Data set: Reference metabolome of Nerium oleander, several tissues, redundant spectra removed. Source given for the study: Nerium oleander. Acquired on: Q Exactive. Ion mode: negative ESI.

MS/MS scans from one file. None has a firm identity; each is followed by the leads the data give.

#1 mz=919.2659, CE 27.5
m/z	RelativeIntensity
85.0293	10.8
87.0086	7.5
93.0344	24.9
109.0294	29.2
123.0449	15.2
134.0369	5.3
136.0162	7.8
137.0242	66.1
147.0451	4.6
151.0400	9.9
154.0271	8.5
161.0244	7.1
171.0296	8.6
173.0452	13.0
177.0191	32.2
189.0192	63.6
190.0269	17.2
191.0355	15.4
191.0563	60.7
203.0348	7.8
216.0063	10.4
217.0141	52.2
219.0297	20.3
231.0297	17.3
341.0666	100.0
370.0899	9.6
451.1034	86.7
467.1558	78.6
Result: Low-mass fragments fit 171.0296 C7H7O5-, 123.0449 C7H7O2-, 109.0294 C6H5O2-, 93.0344 C6H5O-, 87.0086 C3H3O3-, 85.0293 C4H5O2-.

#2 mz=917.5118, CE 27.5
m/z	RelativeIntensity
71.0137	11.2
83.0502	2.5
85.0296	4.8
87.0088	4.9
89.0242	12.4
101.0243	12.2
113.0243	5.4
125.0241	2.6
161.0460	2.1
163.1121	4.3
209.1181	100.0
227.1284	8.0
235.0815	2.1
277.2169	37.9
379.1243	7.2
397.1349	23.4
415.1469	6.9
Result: Low-mass fragments fit 113.0243 C5H5O3-, 101.0243 C4H5O3-, 89.0242 C3H5O3-, 71.0137 C3H3O2-.

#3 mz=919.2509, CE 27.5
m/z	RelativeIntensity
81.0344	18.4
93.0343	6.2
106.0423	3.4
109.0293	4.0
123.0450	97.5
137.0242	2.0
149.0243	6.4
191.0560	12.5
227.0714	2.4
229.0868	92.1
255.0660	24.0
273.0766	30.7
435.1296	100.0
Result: Low-mass fragments fit 123.0450 C7H7O2-, 93.0343 C6H5O-, 81.0344 C5H5O-.

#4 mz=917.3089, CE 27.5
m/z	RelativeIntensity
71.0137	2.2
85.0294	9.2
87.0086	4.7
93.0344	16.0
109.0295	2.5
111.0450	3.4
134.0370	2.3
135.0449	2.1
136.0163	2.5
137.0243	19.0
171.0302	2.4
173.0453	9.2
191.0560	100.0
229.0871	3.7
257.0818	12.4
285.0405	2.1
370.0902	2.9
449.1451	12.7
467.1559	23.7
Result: Low-mass fragments fit 93.0344 C6H5O-, 85.0294 C4H5O2-.

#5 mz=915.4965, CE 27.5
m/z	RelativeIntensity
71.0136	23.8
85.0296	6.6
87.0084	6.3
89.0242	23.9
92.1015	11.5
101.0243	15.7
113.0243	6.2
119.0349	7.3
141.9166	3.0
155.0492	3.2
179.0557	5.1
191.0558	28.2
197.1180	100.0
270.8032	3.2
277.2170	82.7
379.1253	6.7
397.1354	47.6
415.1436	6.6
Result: Low-mass fragments fit 119.0349 C4H7O4-, 113.0243 C5H5O3-, 101.0243 C4H5O3-, 89.0242 C3H5O3-, 87.0084 C3H3O3-, 85.0296 C4H5O2-, 71.0136 C3H3O2-.

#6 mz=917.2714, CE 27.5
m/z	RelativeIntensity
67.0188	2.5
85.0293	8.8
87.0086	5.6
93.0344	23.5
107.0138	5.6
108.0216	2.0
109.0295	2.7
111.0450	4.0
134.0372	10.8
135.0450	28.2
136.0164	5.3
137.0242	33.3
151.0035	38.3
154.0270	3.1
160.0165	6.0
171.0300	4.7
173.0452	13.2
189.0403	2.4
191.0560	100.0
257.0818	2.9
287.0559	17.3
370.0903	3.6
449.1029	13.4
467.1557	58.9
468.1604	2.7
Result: Low-mass fragments fit 93.0344 C6H5O-, 87.0086 C3H3O3-, 85.0293 C4H5O2-.

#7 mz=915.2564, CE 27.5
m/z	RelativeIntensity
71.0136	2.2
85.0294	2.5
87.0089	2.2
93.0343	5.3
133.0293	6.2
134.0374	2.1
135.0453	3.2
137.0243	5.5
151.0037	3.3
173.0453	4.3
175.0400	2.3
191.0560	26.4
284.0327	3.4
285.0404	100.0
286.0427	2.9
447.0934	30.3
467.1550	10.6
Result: Ion formula probably C43H47O22-.
Peak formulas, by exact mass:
  93.0343 C6H5O-
  133.0293 C8H5O2-
  137.0243 C7H5O3-
  173.0453 C7H9O5-
  191.0560 C7H11O6-
  285.0404 C15H9O6-
  447.0934 C21H19O11-
  467.1550 C22H27O11-

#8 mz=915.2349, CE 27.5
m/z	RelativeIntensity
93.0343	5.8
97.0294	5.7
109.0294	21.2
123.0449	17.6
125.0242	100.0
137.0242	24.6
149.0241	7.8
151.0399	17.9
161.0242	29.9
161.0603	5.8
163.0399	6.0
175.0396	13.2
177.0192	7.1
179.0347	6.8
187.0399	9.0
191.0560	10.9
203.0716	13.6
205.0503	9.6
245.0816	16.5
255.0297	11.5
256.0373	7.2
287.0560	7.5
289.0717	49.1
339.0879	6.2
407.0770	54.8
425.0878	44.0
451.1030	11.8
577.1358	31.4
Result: Ion C46H43O20-, likely [M-H]- of C46H44O20; structure open.
Peak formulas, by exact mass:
  93.0343 C6H5O-
  97.0294 C5H5O2-
  109.0294 C6H5O2-
  123.0449 C7H7O2-
  125.0242 C6H5O3-
  137.0242 C7H5O3-
  149.0241 C8H5O3-
  151.0399 C8H7O3-
  161.0242 C9H5O3-
  161.0603 C10H9O2-
  163.0399 C9H7O3-
  175.0396 C10H7O3-
  177.0192 C9H5O4-
  179.0347 C9H7O4-
  187.0399 C11H7O3-
  191.0560 C7H11O6-
  203.0716 C12H11O3-
  205.0503 C11H9O4-
  245.0816 C14H13O4-
  287.0560 C15H11O6-
  289.0717 C15H13O6-
  339.0879 C19H15O6-
  407.0770 C22H15O8-
  425.0878 C22H17O9-
  451.1030 C24H19O9-
  577.1358 C30H25O12-

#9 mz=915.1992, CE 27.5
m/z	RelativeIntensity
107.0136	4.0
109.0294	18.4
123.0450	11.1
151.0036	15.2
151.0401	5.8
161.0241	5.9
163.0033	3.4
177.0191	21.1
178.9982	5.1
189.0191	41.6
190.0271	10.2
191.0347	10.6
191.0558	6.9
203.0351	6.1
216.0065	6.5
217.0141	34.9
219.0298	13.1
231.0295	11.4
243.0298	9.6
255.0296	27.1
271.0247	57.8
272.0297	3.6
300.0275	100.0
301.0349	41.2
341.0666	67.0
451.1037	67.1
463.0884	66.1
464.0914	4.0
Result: Low-mass fragments fit 123.0450 C7H7O2-, 109.0294 C6H5O2-.

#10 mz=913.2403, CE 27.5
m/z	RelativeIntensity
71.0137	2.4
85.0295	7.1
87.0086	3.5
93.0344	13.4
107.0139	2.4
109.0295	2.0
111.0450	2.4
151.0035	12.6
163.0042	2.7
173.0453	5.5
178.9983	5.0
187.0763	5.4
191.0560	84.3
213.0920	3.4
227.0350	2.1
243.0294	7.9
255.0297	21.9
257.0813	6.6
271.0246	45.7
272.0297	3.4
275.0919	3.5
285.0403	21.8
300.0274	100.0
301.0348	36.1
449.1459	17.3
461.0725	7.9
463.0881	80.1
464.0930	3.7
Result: Low-mass fragments fit 173.0453 C7H9O5-, 93.0344 C6H5O-, 85.0295 C4H5O2-.

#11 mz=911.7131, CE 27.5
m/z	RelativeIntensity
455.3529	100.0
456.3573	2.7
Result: Ion formula probably C60H95O6-. Class: Prenol lipids.
Peak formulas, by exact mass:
  455.3529 C30H47O3-

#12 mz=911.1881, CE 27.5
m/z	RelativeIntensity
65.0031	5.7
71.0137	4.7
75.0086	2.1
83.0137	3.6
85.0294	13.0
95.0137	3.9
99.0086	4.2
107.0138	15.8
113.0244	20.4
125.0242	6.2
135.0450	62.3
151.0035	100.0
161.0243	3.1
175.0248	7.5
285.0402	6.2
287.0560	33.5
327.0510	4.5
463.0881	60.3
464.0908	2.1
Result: Ion formula probably C42H39O23-.
Peak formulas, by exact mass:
  65.0031 C4HO-
  71.0137 C3H3O2-
  85.0294 C4H5O2-
  99.0086 C4H3O3-
  113.0244 C5H5O3-
  125.0242 C6H5O3-
  135.0450 C8H7O2-
  175.0248 C6H7O6-
  285.0402 C15H9O6-
  287.0560 C15H11O6-
  327.0510 C17H11O7-
  463.0881 C21H19O12-

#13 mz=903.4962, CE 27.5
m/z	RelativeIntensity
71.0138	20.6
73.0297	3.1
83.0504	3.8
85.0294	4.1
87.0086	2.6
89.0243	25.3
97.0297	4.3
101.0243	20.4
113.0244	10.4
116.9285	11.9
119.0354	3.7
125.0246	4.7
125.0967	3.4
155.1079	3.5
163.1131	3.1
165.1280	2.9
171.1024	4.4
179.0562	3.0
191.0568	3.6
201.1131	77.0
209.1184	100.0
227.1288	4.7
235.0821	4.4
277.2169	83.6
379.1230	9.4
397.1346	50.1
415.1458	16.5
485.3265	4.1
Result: Ion formula probably C45H75O18-.
Peak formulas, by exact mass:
  71.0138 C3H3O2-
  85.0294 C4H5O2-
  89.0243 C3H5O3-
  97.0297 C5H5O2-
  101.0243 C4H5O3-
  113.0244 C5H5O3-
  125.0246 C6H5O3-
  171.1024 C9H15O3-
  201.1131 C10H17O4-
  209.1184 C12H17O3-
  227.1288 C12H19O4-
  235.0821 C9H15O7-
  277.2169 C18H29O2-
  379.1230 C15H23O11-
  397.1346 C15H25O12-
  415.1458 C15H27O13-
  485.3265 C30H45O5-

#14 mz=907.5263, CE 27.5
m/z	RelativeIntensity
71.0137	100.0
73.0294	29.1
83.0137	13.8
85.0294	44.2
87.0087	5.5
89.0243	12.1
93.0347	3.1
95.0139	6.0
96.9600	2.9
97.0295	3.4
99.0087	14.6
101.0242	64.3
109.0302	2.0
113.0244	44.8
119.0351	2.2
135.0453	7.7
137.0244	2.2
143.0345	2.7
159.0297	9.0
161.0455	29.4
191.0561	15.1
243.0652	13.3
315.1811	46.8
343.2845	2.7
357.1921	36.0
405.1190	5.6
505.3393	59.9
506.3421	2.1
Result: Low-mass fragments fit 161.0455 C6H9O5-, 159.0297 C6H7O5-, 113.0244 C5H5O3-, 101.0242 C4H5O3-, 99.0087 C4H3O3-, 95.0139 C5H3O2-, 89.0243 C3H5O3-, 87.0087 C3H3O3-, 85.0294 C4H5O2-, 83.0137 C4H3O2-, 73.0294 C3H5O2-, 71.0137 C3H3O2-.

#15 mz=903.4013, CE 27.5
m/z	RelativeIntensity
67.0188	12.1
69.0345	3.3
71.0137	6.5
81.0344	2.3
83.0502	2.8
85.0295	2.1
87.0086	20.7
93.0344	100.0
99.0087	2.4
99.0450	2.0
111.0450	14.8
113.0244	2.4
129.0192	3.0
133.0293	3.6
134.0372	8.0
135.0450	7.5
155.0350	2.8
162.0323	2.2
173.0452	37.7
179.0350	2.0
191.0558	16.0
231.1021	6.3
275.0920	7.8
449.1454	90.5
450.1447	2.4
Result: Low-mass fragments fit 111.0450 C6H7O2-, 93.0344 C6H5O-, 87.0086 C3H3O3-, 71.0137 C3H3O2-, 67.0188 C4H3O-.

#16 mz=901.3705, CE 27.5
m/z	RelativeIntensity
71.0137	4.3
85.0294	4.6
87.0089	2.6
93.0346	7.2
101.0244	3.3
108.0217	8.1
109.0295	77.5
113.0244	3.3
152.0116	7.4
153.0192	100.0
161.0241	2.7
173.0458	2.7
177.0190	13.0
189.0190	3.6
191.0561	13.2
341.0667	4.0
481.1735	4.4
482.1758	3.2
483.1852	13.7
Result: Low-mass fragments fit 109.0295 C6H5O2-, 93.0346 C6H5O-.

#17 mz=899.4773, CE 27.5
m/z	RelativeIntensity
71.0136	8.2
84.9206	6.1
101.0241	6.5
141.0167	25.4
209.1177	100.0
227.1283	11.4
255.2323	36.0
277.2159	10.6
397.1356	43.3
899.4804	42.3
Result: Low-mass fragments fit 101.0241 C4H5O3-, 71.0136 C3H3O2-.

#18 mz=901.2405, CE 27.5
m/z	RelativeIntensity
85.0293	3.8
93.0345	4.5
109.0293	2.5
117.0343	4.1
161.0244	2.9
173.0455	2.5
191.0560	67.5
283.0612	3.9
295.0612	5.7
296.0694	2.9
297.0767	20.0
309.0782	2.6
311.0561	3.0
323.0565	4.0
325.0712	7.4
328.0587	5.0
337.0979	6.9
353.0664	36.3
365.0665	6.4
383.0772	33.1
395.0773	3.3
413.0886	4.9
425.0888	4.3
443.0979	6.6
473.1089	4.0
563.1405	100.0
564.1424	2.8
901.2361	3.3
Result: [M-H]- of C42H46O22; a weak lead is COc1cc(C=CC(=O)OCC2OC(c3c(OC4OCC(O)(CO)C4O)c(C4OC(CO)C(O)C(O)C4O)c(O)c4c(=O)cc(-c5ccc(O)cc5)oc34)C(O)C(O)C2O)ccc1O or something close to it. Class: Flavonoids.
Peak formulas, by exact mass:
  93.0345 C6H5O-
  117.0343 C8H5O-
  191.0560 C7H11O6-
  295.0612 C17H11O5-
  297.0767 C17H13O5-
  323.0565 C18H11O6-
  325.0712 C18H13O6-
  337.0979 C9H21O13-
  353.0664 C19H13O7-
  365.0665 C20H13O7-
  383.0772 C20H15O8-
  413.0886 C21H17O9-
  425.0888 C22H17O9-
  443.0979 C22H19O10-
  473.1089 C23H21O11-
  563.1405 C26H27O14-
  901.2361 C42H45O22- (precursor)

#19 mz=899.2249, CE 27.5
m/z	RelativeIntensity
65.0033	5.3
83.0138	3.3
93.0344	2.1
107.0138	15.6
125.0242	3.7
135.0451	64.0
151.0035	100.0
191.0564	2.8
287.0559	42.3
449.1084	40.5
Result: Ion formula probably C42H43O22-.
Peak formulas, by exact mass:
  65.0033 C4HO-
  135.0451 C8H7O2-
  287.0559 C15H11O6-
  449.1084 C21H21O11-
